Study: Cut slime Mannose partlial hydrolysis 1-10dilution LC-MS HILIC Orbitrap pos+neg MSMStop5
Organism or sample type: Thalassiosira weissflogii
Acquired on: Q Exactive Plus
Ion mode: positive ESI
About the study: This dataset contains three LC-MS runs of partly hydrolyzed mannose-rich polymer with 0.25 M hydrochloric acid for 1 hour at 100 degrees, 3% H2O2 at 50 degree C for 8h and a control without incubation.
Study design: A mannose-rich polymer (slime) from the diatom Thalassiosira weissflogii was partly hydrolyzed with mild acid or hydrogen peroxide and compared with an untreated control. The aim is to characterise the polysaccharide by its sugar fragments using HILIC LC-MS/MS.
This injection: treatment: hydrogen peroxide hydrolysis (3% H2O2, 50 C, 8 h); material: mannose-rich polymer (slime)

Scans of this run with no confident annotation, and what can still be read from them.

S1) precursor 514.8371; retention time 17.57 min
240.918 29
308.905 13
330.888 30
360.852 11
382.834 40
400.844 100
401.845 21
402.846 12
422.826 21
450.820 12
Likely inorganic or metal-containing ion.

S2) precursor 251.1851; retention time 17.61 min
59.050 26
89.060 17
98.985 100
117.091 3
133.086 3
Composition C12H27O5+; not identified further. Much of the strong signal is not assigned to this ion.

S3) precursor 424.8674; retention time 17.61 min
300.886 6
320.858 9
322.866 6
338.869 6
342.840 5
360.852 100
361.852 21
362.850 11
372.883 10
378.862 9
Likely inorganic or metal-containing ion.

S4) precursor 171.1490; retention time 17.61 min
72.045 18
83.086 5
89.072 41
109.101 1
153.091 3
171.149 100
Tentatively 3-Cyclohexyl-1,1-dimethylurea, CN(C)C(=O)NC1CCCCC1 (C9H18N2O, [M+H]+).
Peaks:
72.045 C3H6NO+ (loss of C6H13N)
83.086 C6H11+ (loss of C3H8N2O)
89.072 C3H9N2O+ (loss of C6H10)
171.149 C9H19N2O+ (precursor)
Possible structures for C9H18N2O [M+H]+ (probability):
3-Cyclohexyl-1,1-dimethylurea, CN(C)C(=O)NC1CCCCC1: 0.66
something else: 0.34

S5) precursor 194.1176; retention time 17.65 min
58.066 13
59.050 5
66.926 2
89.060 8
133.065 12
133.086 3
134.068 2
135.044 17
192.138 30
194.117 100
C11H16NO2+; most likely C11H15NO2 as [M+H]+. No structure assigned.
Peaks:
58.066 C3H8N+
59.050 C3H7O+
133.065 C9H9O+ (loss of C2H7NO)
135.044 C8H7O2+ (loss of C3H9N)
194.117 C11H16NO2+ (precursor)
Possible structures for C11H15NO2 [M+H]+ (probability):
3,4-Methylenedioxy-N-methylamphetamine (MDMA), CNC(C)Cc1ccc2c(c1)OCO2: 0.44
1,3-Benzodioxolylbutanamine, CCC(N)Cc1ccc2c(c1)OCO2: 0.08
something else: 0.48

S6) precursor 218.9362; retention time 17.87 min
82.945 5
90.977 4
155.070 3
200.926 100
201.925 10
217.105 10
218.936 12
Likely inorganic or metal-containing ion.

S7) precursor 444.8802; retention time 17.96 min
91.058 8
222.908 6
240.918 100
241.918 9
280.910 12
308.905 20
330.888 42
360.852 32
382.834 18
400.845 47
Likely inorganic or metal-containing ion.

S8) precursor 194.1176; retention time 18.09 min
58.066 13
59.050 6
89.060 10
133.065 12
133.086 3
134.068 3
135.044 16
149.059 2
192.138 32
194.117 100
C11H16NO2+; most likely C11H15NO2 as [M+H]+. No structure assigned.
Peaks:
58.066 C3H8N+
59.050 C3H7O+
133.065 C9H9O+ (loss of C2H7NO)
135.044 C8H7O2+ (loss of C3H9N)
149.059 C9H9O2+ (loss of C2H7N)
194.117 C11H16NO2+ (precursor)
Possible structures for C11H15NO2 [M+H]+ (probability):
3,4-Methylenedioxy-N-methylamphetamine (MDMA), CNC(C)Cc1ccc2c(c1)OCO2: 0.44
1,3-Benzodioxolylbutanamine, CCC(N)Cc1ccc2c(c1)OCO2: 0.07
something else: 0.49

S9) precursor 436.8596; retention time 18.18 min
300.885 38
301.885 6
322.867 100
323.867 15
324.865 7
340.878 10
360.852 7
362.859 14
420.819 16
Likely inorganic or metal-containing ion.

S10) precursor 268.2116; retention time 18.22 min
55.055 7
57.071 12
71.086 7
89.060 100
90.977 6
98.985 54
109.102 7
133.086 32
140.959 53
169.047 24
[M+NH4]+ of C12H26O5; probably Tetraethyleneglycol monobutyl ether, CCCCOCCOCCOCCOCCO or a near isomer. Class: Organooxygen compounds.
Peaks:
55.055 C4H7+
57.071 C4H9+
71.086 C5H11+
89.060 C4H9O2+
109.102 C8H13+
133.086 C6H13O3+
Possible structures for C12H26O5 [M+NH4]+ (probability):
Tetraethyleneglycol monobutyl ether, CCCCOCCOCCOCCOCCO: 0.41
something else: 0.59

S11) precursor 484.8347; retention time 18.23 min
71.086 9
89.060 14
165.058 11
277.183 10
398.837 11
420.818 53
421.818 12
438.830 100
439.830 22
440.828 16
Likely inorganic or metal-containing ion.

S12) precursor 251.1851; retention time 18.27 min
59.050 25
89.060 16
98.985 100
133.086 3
Composition C12H27O5+; not identified further. Much of the strong signal is not assigned to this ion.

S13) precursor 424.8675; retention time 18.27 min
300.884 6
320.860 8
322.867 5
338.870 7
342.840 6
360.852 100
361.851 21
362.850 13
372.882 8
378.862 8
Likely inorganic or metal-containing ion.

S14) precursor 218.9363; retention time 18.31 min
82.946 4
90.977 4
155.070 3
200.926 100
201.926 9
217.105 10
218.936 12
Likely inorganic or metal-containing ion.

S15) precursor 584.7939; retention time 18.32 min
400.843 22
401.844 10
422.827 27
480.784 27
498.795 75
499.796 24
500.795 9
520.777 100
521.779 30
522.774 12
Likely inorganic or metal-containing ion.

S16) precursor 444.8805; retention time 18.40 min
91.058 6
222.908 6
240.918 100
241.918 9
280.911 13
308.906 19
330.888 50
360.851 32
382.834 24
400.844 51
Likely inorganic or metal-containing ion.

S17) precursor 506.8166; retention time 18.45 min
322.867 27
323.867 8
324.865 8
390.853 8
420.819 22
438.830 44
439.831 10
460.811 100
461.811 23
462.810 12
Likely inorganic or metal-containing ion.

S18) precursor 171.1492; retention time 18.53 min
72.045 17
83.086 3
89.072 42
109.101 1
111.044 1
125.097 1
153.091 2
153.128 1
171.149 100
Tentatively 3-Cyclohexyl-1,1-dimethylurea, CN(C)C(=O)NC1CCCCC1 (C9H18N2O, [M+H]+).
Peaks:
72.045 C3H6NO+ (loss of C6H13N)
83.086 C6H11+ (loss of C3H8N2O)
89.072 C3H9N2O+ (loss of C6H10)
171.149 C9H19N2O+ (precursor)
Possible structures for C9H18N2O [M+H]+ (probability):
3-Cyclohexyl-1,1-dimethylurea, CN(C)C(=O)NC1CCCCC1: 0.65
something else: 0.35

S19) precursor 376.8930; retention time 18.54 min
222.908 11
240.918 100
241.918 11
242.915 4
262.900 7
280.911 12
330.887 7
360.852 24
Likely inorganic or metal-containing ion.

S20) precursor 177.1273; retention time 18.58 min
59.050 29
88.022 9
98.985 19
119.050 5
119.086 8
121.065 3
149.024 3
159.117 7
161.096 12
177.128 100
C12H17O+; most likely C12H16O as [M+H]+. No structure assigned.
Peaks:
59.050 C3H7O+
119.050 C8H7O+ (loss of C4H10)
119.086 C9H11+ (loss of C3H6O)
121.065 C8H9O+ (loss of C4H8)
159.117 C12H15+ (loss of H2O)
161.096 C11H13O+ (loss of CH4)
177.128 C12H17O+ (precursor)

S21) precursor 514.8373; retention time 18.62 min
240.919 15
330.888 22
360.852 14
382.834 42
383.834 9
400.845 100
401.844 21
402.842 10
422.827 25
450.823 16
Likely inorganic or metal-containing ion.

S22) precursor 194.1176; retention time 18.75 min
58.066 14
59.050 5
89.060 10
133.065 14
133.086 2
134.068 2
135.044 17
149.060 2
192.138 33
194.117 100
Tentative composition C11H16NO2+.
Peaks:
58.066 C3H8N+
59.050 C3H7O+
133.065 C9H9O+ (loss of C2H7NO)
135.044 C8H7O2+ (loss of C3H9N)
149.060 C9H9O2+ (loss of C2H7N)
194.117 C11H16NO2+ (precursor)
Possible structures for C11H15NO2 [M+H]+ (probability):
3,4-Methylenedioxy-N-methylamphetamine (MDMA), CNC(C)Cc1ccc2c(c1)OCO2: 0.44
1,3-Benzodioxolylbutanamine, CCC(N)Cc1ccc2c(c1)OCO2: 0.04
something else: 0.52

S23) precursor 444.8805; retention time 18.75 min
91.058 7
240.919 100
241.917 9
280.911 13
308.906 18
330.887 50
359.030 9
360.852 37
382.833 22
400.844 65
Likely inorganic or metal-containing ion.

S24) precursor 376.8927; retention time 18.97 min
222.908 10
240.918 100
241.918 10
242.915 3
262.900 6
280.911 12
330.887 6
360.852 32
Likely inorganic or metal-containing ion.

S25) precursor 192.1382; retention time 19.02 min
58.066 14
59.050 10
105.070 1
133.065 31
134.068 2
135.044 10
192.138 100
C12H18NO+; most likely C12H17NO as [M+H]+. No structure assigned.
Peaks:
58.066 C3H8N+
59.050 C3H7O+
133.065 C9H9O+ (loss of C3H9N)
192.138 C12H18NO+ (precursor)

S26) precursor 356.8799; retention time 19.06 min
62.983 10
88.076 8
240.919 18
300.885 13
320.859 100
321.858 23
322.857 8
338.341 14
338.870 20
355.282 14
Likely inorganic or metal-containing ion.

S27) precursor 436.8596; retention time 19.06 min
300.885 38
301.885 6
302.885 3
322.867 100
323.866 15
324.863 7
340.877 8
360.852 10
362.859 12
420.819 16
Likely inorganic or metal-containing ion.

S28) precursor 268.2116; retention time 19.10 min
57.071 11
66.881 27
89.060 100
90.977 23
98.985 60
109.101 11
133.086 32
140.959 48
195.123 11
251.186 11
[M+NH4]+ of C12H26O5; probably Tetraethyleneglycol monobutyl ether, CCCCOCCOCCOCCOCCO or a near isomer. Class: Organooxygen compounds.
Peaks:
57.071 C4H9+
89.060 C4H9O2+
109.101 C8H13+
133.086 C6H13O3+
195.123 C8H19O5+ (loss of C4H11N)
251.186 C12H27O5+ (loss of NH3)
Possible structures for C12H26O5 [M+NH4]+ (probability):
Tetraethyleneglycol monobutyl ether, CCCCOCCOCCOCCOCCO: 0.42
something else: 0.58

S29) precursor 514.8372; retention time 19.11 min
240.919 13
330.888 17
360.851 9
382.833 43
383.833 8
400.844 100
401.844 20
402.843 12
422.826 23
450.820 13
Likely inorganic or metal-containing ion.

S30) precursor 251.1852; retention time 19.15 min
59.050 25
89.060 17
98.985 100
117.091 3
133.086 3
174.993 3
Composition C12H27O5+; not identified further. Much of the strong signal is not assigned to this ion.

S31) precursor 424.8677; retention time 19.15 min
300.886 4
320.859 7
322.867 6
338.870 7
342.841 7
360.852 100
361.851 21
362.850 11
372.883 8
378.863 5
Likely inorganic or metal-containing ion.

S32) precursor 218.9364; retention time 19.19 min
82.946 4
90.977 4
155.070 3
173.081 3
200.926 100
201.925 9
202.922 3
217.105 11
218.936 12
Likely inorganic or metal-containing ion.

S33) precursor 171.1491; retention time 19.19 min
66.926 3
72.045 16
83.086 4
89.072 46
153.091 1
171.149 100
Tentatively 3-Cyclohexyl-1,1-dimethylurea, CN(C)C(=O)NC1CCCCC1 (C9H18N2O, [M+H]+).
Peaks:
72.045 C3H6NO+ (loss of C6H13N)
83.086 C6H11+ (loss of C3H8N2O)
89.072 C3H9N2O+ (loss of C6H10)
171.149 C9H19N2O+ (precursor)
Possible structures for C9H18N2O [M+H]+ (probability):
3-Cyclohexyl-1,1-dimethylurea, CN(C)C(=O)NC1CCCCC1: 0.65
something else: 0.35

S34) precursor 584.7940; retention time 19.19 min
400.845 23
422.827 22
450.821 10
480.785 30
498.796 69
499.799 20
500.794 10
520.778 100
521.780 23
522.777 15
Likely inorganic or metal-containing ion.
